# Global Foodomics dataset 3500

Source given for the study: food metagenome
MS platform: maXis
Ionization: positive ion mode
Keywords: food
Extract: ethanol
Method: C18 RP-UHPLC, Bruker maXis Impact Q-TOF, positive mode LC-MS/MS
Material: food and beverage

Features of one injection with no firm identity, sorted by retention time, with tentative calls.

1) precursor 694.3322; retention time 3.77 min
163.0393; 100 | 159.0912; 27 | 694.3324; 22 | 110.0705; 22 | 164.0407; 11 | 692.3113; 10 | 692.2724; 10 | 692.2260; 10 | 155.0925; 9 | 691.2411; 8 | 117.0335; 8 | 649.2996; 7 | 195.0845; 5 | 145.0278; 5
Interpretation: Ion C33H44N9O8+, likely [M+H]+ of C33H43N9O8; structure open. Likely class: Polypeptides. A better scan would help confirm this.
Candidates for C33H43N9O8 [M+H]+, with the chance of each: CCC(C)C(NC(=O)C(CCC(N)=O)NC(=O)C1CCC(=O)N1)C(=O)NC(Cc1c[nH]c2ccccc12)C(=O)NC(Cc1cnc[nH]1)C(=O)O (in silico), p=0.09; CC(C)CC(NC(=O)C(CCC(N)=O)NC(=O)C1CCC(=O)N1)C(=O)NC(Cc1c[nH]c2ccccc12)C(=O)NC(Cc1cnc[nH]1)C(=O)O (in silico), p=0.03; something else, p=0.88
Assigned peaks: m/z 110.0705 C5H8N3+; m/z 117.0335 C8H5O+; m/z 145.0278 C9H5O2+; m/z 155.0925 C6H11N4O+; m/z 159.0912 C10H11N2+; m/z 163.0393 C9H7O3+; m/z 694.3324 C33H44N9O8+ (precursor)

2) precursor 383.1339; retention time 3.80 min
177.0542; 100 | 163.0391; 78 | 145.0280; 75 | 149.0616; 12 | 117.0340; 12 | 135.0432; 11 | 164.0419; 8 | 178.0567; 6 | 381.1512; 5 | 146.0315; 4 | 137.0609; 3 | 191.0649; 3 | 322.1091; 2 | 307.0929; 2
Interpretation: [M+H]+ of C18H22O9; a weak lead is Methyl 3-O-feruloylquinate, COC(=O)C1(O)CC(O)C(O)C(OC(=O)C=Cc2ccc(O)c(OC)c2)C1 or something close to it.
Candidates for C18H22O9 [M+H]+, with the chance of each: Methyl 3-O-feruloylquinate, COC(=O)C1(O)CC(O)C(O)C(OC(=O)C=Cc2ccc(O)c(OC)c2)C1, p=0.20; COC(=O)C1(O)CC(O)C(OC(=O)C=Cc2ccc(O)c(OC)c2)C(O)C1, p=0.11; something else, p=0.69
Assigned peaks: m/z 117.0340 C8H5O+; m/z 135.0432 C8H7O2+; m/z 145.0280 C9H5O2+; m/z 163.0391 C9H7O3+; m/z 177.0542 C10H9O3+

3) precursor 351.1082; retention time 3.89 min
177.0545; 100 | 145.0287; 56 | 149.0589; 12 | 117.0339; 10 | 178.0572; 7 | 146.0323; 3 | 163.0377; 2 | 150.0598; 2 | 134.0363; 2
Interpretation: The ion is C17H19O8+. Likely class: Cinnamic acids and derivatives.
Candidates, with the chance of each: 3-O-Feruloylquinic acid, COc1cc(C=CC(=O)OC2CC(O)(C(=O)O)CC(O)C2O)ccc1O as [M+H-H2O]+, p=0.30; 3-Feruloyl-1,5-quinolactone, COc1cc(C=CC(=O)OC2CC3(O)CC(OC3=O)C2O)ccc1O as [M+H]+, p=0.10; 4-Feruloyl-1,5-quinolactone, COc1cc(C=CC(=O)OC2C(O)CC3(O)CC2OC3=O)ccc1O as [M+H]+, p=0.08; 4-Feruloylquinic acid, COc1cc(C=CC(=O)OC2C(O)CC(O)(C(=O)O)CC2O)ccc1O as [M+H-H2O]+, p=0.07; COc1cc(C=CC(=O)OC2CC(C(=O)O)=CC(O)C2O)ccc1O as [M+H]+, p=0.04; something else, p=0.41
Assigned peaks: m/z 117.0339 C8H5O+; m/z 145.0287 C9H5O2+; m/z 149.0589 C9H9O2+; m/z 177.0545 C10H9O3+

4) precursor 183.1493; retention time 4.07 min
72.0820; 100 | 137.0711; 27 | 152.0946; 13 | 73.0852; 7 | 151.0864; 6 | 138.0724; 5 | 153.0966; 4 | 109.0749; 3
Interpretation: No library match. No confident formula.

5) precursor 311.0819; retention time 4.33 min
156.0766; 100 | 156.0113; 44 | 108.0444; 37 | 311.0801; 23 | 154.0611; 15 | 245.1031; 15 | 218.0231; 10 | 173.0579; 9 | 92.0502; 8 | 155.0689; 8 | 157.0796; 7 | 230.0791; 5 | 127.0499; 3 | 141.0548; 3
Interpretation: [M+H]+ of C12H14N4O4S, probably Sulfadimethoxine, COc1cc(NS(=O)(=O)c2ccc(N)cc2)nc(OC)n1. Likely class: Benzene and substituted derivatives.
Candidates for C12H14N4O4S [M+H]+, with the chance of each: Sulfadimethoxine, COc1cc(NS(=O)(=O)c2ccc(N)cc2)nc(OC)n1, p=0.79; sulphamoprine, COc1cc(OC)nc(NS(=O)(=O)c2ccc(N)cc2)n1, p=0.09; Sulfadoxine, COc1ncnc(NS(=O)(=O)c2ccc(N)cc2)c1OC, p=0.05; something else, p=0.07
Assigned peaks: m/z 92.0502 C6H6N+ (piece *c1ccc(N)cc1); m/z 108.0444 C6H6NO+; m/z 154.0611 C6H8N3O2+ (piece *Nc1cc(OC)nc(OC)n1); m/z 156.0113 C6H6NO2S+ (piece *S(=O)(=O)c1ccc(N)cc1); m/z 156.0766 C6H10N3O2+ (piece *Nc1cc(OC)nc(OC)n1); m/z 218.0231 C6H8N3O4S+ (piece *S(=O)(=O)Nc1cc(OC)nc(OC)n1); m/z 245.1031 C12H13N4O2+ loss of H2O2S; m/z 311.0801 C12H15N4O4S+ (precursor)

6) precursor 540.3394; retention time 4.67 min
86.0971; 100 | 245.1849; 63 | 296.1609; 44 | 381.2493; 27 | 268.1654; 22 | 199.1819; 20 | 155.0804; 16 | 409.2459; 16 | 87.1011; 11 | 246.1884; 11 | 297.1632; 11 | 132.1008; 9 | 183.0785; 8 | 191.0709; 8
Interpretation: Ion C26H46N5O7+, likely [M+H]+ of C26H45N5O7; structure open. Likely class: Polypeptides.
Assigned peaks: m/z 86.0971 C5H12N+; m/z 155.0804 C5H9N5O+•; m/z 191.0709 C11H11O3+; m/z 268.1654 C13H22N3O3+; m/z 296.1609 C14H22N3O4+; m/z 381.2493 C19H33N4O4+

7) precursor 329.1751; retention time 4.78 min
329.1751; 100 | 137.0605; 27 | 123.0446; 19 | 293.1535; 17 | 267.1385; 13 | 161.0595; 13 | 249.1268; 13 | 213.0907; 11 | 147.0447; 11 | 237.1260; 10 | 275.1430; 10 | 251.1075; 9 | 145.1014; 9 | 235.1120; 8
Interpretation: Ion C20H25O4+, likely [M+H]+ of C20H24O4; structure open.
Assigned peaks: m/z 123.0446 C7H7O2+; m/z 137.0605 C8H9O2+; m/z 145.1014 C11H13+; m/z 147.0447 C9H7O2+; m/z 161.0595 C10H9O2+; m/z 213.0907 C14H13O2+; m/z 235.1120 C17H15O+ loss of C3H10O3; m/z 249.1268 C18H17O+ loss of C2H8O3; m/z 251.1075 C17H15O2+ loss of C3H10O2; m/z 267.1385 C18H19O2+ loss of C2H6O2; m/z 275.1430 C20H19O+ loss of 3 H2O; m/z 293.1535 C20H21O2+ loss of 2 H2O; m/z 329.1751 C20H25O4+ (precursor)

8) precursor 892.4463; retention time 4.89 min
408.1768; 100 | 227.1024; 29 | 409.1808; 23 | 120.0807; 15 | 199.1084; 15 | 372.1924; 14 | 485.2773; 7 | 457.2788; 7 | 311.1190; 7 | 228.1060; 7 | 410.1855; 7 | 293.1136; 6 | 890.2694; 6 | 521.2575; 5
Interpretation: Ion C45H62N7O12+, likely [M+H]+ of C45H61N7O12; structure open.
Assigned peaks: m/z 120.0807 C8H10N+; m/z 199.1084 C9H15N2O3+; m/z 227.1024 C10H15N2O4+; m/z 311.1190 C9H19N4O8+; m/z 457.2788 C24H41O8+; m/z 521.2575 C20H37N6O10+

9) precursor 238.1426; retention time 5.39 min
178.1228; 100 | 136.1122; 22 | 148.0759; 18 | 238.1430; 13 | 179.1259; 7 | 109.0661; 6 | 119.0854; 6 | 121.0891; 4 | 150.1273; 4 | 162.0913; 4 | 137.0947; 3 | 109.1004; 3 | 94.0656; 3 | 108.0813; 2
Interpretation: Ion C13H20NO3+, likely [M+H]+ of C13H19NO3; structure open.
Assigned peaks: m/z 119.0854 C9H11+; m/z 136.1122 C9H14N+; m/z 148.0759 C9H10NO+ loss of C4H10O2; m/z 178.1228 C11H16NO+ loss of C2H4O2; m/z 238.1430 C13H20NO3+ (precursor)

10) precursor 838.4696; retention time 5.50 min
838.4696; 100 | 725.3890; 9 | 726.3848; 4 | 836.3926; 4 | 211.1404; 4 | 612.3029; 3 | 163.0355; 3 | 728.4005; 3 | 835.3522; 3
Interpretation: Ion C41H65N7NaO10+, likely [M+Na]+ of C41H65N7O10; structure open. A better scan would help confirm this.
Assigned peaks: m/z 211.1404 C6H19N4O4+; m/z 612.3029 C31H42N5O8+; m/z 838.4696 C41H65N7NaO10+ (precursor)

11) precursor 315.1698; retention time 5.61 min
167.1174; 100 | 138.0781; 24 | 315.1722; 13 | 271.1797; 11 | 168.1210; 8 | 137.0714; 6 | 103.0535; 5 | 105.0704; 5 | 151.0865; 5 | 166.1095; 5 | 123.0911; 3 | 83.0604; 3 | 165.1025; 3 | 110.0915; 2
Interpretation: Ion formula probably C18H23N2O3+.
Assigned peaks: m/z 103.0535 C8H7+; m/z 105.0704 C8H9+; m/z 137.0714 C7H9N2O+; m/z 138.0781 C7H10N2O+•; m/z 151.0865 C8H11N2O+; m/z 167.1174 C9H15N2O+; m/z 271.1797 C17H23N2O+ loss of CO2; m/z 315.1722 C18H23N2O3+ (precursor)

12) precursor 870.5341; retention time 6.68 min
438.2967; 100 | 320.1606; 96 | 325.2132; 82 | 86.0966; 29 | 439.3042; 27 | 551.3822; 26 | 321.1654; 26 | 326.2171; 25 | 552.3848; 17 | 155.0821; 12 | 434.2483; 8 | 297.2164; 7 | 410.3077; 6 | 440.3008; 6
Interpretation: Ion formula probably C45H72N7O10+.
Assigned peaks: m/z 86.0966 C5H12N+; m/z 155.0821 C7H11N2O2+; m/z 297.2164 C16H29N2O3+; m/z 320.1606 C16H22N3O4+; m/z 410.3077 C16H40N7O5+; m/z 434.2483 C31H32NO+

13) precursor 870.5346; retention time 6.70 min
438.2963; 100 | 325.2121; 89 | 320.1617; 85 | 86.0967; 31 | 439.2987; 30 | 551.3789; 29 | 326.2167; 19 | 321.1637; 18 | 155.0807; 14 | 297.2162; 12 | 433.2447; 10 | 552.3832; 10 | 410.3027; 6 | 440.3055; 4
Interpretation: Ion formula probably C45H72N7O10+.
Assigned peaks: m/z 86.0967 C5H12N+; m/z 155.0807 C7H11N2O2+; m/z 297.2162 C14H27N5O2+•; m/z 320.1617 C17H18N7+; m/z 325.2121 C17H29N2O4+; m/z 440.3055 C30H38N3+

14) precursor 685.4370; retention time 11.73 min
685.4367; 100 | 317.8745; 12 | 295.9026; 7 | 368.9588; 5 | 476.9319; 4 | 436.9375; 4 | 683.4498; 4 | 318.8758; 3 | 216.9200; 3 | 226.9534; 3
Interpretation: Ion formula probably C42H63NaO4P+. This ion alone may not settle the call.

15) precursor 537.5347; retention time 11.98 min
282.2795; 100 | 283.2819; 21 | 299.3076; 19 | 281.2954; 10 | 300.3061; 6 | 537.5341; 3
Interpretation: [M+H]+ of C34H68N2O2; a weak lead is N-[2-(hexadecanoylamino)ethyl]hexadecanamide, CCCCCCCCCCCCCCCC(=O)NCCNC(=O)CCCCCCCCCCCCCCC or something close to it. A better scan would help confirm this.
Candidates for C34H68N2O2 [M+H]+, with the chance of each: N-[2-(hexadecanoylamino)ethyl]hexadecanamide, CCCCCCCCCCCCCCCC(=O)NCCNC(=O)CCCCCCCCCCCCCCC, p=0.57; something else, p=0.43
Assigned peaks: m/z 281.2954 C18H37N2+; m/z 282.2795 C18H36NO+; m/z 537.5341 C34H69N2O2+ (precursor)

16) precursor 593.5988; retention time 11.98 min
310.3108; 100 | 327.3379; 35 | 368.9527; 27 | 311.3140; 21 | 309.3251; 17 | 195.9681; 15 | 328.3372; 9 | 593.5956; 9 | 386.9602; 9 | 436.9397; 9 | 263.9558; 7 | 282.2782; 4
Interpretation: [M+H]+ of C38H76N2O2; probably CCCCCCCCCCCCCCCCCC(=O)NCCNC(=O)CCCCCCCCCCCCCCCCC or a near isomer.
Candidates for C38H76N2O2 [M+H]+, with the chance of each: CCCCCCCCCCCCCCCCCC(=O)NCCNC(=O)CCCCCCCCCCCCCCCCC, p=0.74; something else, p=0.26
Assigned peaks: m/z 282.2782 C18H36NO+; m/z 310.3108 C20H40NO+; m/z 327.3379 C20H43N2O+; m/z 593.5956 C38H77N2O2+ (precursor)

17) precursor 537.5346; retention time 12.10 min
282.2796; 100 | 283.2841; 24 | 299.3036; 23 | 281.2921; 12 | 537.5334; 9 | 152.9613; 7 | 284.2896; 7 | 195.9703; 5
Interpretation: [M+H]+ of C34H68N2O2; a weak lead is N-[2-(hexadecanoylamino)ethyl]hexadecanamide, CCCCCCCCCCCCCCCC(=O)NCCNC(=O)CCCCCCCCCCCCCCC or something close to it. Likely class: Fatty Acyls. A better scan would help confirm this.
Candidates for C34H68N2O2 [M+H]+, with the chance of each: N-[2-(hexadecanoylamino)ethyl]hexadecanamide, CCCCCCCCCCCCCCCC(=O)NCCNC(=O)CCCCCCCCCCCCCCC, p=0.66; something else, p=0.34
Assigned peaks: m/z 282.2796 C18H36NO+; m/z 537.5334 C34H69N2O2+ (precursor)

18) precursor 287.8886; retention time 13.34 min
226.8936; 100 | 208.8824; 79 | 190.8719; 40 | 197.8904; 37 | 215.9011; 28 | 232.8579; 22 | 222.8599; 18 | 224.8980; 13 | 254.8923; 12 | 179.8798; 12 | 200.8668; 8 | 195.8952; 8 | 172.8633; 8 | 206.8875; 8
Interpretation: Reads as inorganic or metal-containing ion.
